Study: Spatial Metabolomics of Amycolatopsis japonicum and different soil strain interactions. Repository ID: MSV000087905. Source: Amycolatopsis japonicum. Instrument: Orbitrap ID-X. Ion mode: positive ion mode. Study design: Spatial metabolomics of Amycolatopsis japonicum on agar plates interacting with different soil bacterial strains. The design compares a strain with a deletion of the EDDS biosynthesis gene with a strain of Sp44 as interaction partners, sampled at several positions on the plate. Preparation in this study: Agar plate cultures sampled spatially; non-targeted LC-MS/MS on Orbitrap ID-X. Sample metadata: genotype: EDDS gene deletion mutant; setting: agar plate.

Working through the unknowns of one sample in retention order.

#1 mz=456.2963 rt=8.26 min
<peak mz="392.280" i="148"/> [C23H38NO4+ (CH2O2 + H2O lost)]
<peak mz="351.251" i="95"/>
<peak mz="350.270" i="160"/> [C21H36NO3+]
<peak mz="332.258" i="191"/> [C21H34NO2+]
<peak mz="235.168" i="110"/> [C15H23O2+]
<peak mz="158.118" i="130"/> [C8H16NO2+]
<peak mz="140.107" i="154"/> [C8H14NO+]
<peak mz="100.076" i="999"/> [C5H10NO+]
<peak mz="99.080" i="79"/> [C6H11O+]
<peak mz="98.096" i="161"/> [C6H12N+]
Result: Tentative composition C24H42NO7+. Estimated probability 0.78.

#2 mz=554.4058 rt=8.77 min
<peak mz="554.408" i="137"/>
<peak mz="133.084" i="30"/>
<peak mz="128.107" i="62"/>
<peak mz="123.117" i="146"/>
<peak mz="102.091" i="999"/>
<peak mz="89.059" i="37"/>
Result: Candidate ion formulas, none certain: C31H56NO7+ 0.88. Under C31H56NO7+: fragment formulas: 128.107 C7H14NO+, 123.117 C9H15+, 102.091 C5H12NO+.

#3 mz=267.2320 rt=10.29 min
<peak mz="109.101" i="295"/> [C8H13+]
<peak mz="97.101" i="338"/> [C7H13+]
<peak mz="95.085" i="577"/> [C7H11+]
<peak mz="93.070" i="153"/> [C7H9+]
<peak mz="83.085" i="424"/> [C6H11+]
<peak mz="81.070" i="480"/> [C6H9+]
<peak mz="69.070" i="999"/> [C5H9+]
<peak mz="67.054" i="307"/> [C5H7+]
<peak mz="57.070" i="196"/> [C4H9+]
<peak mz="55.054" i="744"/> [C4H7+]
Result: A weak lead: FA 16:1;O methyl ester, C17H32O3, [M+H-H2O]+. Estimated probability 0.53.
